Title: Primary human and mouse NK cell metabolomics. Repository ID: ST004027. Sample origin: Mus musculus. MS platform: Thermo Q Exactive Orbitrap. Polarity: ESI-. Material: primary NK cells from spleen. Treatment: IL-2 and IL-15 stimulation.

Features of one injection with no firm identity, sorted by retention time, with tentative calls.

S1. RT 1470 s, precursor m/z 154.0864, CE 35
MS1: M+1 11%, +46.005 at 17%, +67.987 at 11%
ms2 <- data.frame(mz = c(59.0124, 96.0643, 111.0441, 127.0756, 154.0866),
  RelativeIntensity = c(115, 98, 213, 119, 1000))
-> Ion formula probably C8H12NO2-. (p = 0.54).
Chance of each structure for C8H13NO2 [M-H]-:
  Arecoline, COC(=O)C1=CCCN(C)C1, p=36%
  none of these, p=64%
Fragment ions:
  59.0124 C2H3O2- (C6H9N lost)
  111.0441 C6H7O2- (C2H5N lost)
  127.0756 C7H11O2- (HCN lost)
  154.0866 C8H12NO2- precursor

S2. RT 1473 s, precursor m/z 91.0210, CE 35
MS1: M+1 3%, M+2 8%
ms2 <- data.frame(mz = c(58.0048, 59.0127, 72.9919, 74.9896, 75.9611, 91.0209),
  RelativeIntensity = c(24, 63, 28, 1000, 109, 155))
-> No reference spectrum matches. Ranked ion formulas (unconfirmed): C3H7OS- (44% of fragment height).

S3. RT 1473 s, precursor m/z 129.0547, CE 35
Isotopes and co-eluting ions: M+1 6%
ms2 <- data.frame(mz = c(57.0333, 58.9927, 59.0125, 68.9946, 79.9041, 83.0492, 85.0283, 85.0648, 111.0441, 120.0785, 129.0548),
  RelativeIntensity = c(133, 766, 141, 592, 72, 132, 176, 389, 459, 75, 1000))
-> Ion formula probably C6H9O3-. (p = 0.77).
Fragment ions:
  57.0333 C3H5O- (C3H4O2 lost)
  59.0125 C2H3O2- (C4H6O lost)
  83.0492 C5H7O- (CH2O2 lost)
  85.0283 C4H5O2- (C2H4O lost)
  85.0648 C5H9O- (CO2 lost)
  111.0441 C6H7O2- (H2O lost)
  129.0548 C6H9O3- precursor

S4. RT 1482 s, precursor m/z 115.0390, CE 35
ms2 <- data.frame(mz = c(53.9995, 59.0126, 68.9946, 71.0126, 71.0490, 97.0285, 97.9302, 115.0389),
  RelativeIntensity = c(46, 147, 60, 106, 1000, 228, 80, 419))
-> C5H7O3-; most likely C5H8O3 as [M-H]-. No structure assigned. (p = 0.85) The spectrum may be mixed.
Chance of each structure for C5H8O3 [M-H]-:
  5-oxopentanoate, O=CCCCC(=O)O, p=18%
  Levulinic acid, CC(=O)CCC(=O)O, p=7%
  4-hydroxypent-2-enoic acid, CC(O)C=CC(=O)O, p=6%
  2-Methylacetoacetic acid, CC(=O)C(C)C(=O)O, p=4%
  5-hydroxypent-4-enoic acid, O=C(O)CCC=CO (in silico), p=3%
  none of these, p=62%
Fragment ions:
  59.0126 C2H3O2- (C3H4O lost)
  71.0126 C3H3O2- (C2H4O lost)
  71.0490 C4H7O- (CO2 lost)
  97.0285 C5H5O2- (H2O lost)
  115.0389 C5H7O3- precursor

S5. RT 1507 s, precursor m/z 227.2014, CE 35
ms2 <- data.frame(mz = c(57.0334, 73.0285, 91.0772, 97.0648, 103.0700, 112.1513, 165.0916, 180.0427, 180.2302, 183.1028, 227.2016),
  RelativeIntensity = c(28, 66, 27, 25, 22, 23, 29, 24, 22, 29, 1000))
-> Ion formula probably C14H27O2-. The spectrum may be mixed.

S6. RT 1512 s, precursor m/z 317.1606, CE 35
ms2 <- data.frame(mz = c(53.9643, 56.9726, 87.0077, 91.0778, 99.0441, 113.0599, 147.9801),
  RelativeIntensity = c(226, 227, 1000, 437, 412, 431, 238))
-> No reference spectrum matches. No confident formula. Fragments with one fitting formula: 91.0778 C4H11O2-, 87.0077 C3H3O3-. The spectrum may be mixed.

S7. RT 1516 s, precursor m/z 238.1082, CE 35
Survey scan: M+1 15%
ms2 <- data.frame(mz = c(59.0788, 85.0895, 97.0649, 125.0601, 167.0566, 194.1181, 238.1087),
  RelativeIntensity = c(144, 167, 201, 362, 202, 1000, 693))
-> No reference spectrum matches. Ranked ion formulas (unconfirmed): C12H16NO4- (75% of fragment height). The first would be C12H17NO4 as [M-H]-. Assuming C12H16NO4-: peaks explained: 194.1181 C11H16NO2-, 125.0601 C7H9O2-, 97.0649 C6H9O-. Neutral losses: CO2 to 194.1181.

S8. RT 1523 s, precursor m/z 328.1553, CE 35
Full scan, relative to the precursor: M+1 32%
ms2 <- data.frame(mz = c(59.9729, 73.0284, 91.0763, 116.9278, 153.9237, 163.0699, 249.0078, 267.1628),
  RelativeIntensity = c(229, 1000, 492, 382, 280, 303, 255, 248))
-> Ion formula probably C19H22NO4-. (p = 0.50).
Fragment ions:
  73.0284 C3H5O2-
  91.0763 C4H11O2-

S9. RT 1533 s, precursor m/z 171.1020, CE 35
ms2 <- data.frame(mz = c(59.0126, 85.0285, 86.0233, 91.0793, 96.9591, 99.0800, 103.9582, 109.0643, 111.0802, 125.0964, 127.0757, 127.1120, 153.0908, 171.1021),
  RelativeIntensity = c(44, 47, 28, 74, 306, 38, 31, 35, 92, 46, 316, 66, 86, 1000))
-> Ion formula probably C9H15O3-. (p = 0.37) The spectrum may be mixed.
Fragment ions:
  59.0126 C2H3O2- (C7H12O lost)
  85.0285 C4H5O2- (C5H10O lost)
  99.0800 C6H11O- (C3H4O2 lost)
  111.0802 C7H11O- (C2H4O2 lost)
  125.0964 C8H13O- (CH2O2 lost)
  127.0757 C7H11O2- (C2H4O lost)
  127.1120 C8H15O- (CO2 lost)
  171.1021 C9H15O3- precursor

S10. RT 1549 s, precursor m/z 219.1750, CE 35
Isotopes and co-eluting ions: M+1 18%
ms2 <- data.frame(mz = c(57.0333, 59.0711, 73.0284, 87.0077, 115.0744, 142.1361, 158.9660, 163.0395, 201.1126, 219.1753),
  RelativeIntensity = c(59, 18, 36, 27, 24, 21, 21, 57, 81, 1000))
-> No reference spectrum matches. No confident formula. Fragments with one fitting formula: 57.0333 C3H5O-.

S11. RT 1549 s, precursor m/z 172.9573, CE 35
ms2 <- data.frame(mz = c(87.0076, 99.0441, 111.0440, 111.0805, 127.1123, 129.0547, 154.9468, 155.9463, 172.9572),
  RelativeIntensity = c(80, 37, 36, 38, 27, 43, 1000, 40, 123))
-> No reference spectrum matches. Ranked ion formulas (unconfirmed): C7H3Cl2O- (36% of fragment height). The first would be C7H4Cl2O as [M-H]-. Neutral losses: H2O to 154.9468.

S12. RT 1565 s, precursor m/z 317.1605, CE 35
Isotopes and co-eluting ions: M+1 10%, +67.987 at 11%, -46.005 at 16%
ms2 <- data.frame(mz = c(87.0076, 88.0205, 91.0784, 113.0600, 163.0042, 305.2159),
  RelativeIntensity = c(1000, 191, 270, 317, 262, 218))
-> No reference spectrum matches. Ranked ion formulas (unconfirmed): C16H21N4O3- (87% of fragment height). Fragments with one fitting formula: 91.0784 C4H11O2-, 87.0076 C3H3O3-.

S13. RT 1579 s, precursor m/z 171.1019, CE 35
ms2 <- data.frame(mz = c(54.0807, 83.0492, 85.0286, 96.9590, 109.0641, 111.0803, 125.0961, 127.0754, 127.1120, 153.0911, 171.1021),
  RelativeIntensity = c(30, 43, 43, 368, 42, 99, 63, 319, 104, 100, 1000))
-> Ion formula probably C9H15O3-. (p = 0.90) The spectrum may be mixed.
Fragment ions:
  83.0492 C5H7O- (C4H8O2 lost)
  85.0286 C4H5O2- (C5H10O lost)
  111.0803 C7H11O- (C2H4O2 lost)
  125.0961 C8H13O- (CH2O2 lost)
  127.0754 C7H11O2- (C2H4O lost)
  127.1120 C8H15O- (CO2 lost)
  153.0911 C9H13O2- (H2O lost)
  171.1021 C9H15O3- precursor

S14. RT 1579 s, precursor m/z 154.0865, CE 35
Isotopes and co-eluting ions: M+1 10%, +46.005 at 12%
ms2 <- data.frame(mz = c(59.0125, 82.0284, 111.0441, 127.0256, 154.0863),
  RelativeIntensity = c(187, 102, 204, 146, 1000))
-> Ion formula probably C8H12NO2-. (p = 0.51).
Chance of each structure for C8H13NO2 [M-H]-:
  Arecoline, COC(=O)C1=CCCN(C)C1, p=41%
  none of these, p=59%
Fragment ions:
  59.0125 C2H3O2- (C6H9N lost)
  82.0284 C4H4NO- (C4H8O lost)
  111.0441 C6H7O2- (C2H5N lost)
  154.0863 C8H12NO2- precursor

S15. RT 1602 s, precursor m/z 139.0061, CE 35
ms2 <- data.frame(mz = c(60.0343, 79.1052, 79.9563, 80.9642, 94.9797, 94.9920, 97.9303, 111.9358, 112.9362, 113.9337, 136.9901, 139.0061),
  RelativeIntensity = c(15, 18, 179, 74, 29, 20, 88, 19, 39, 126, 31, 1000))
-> Likely inorganic or metal-containing ion. (p = 0.80)
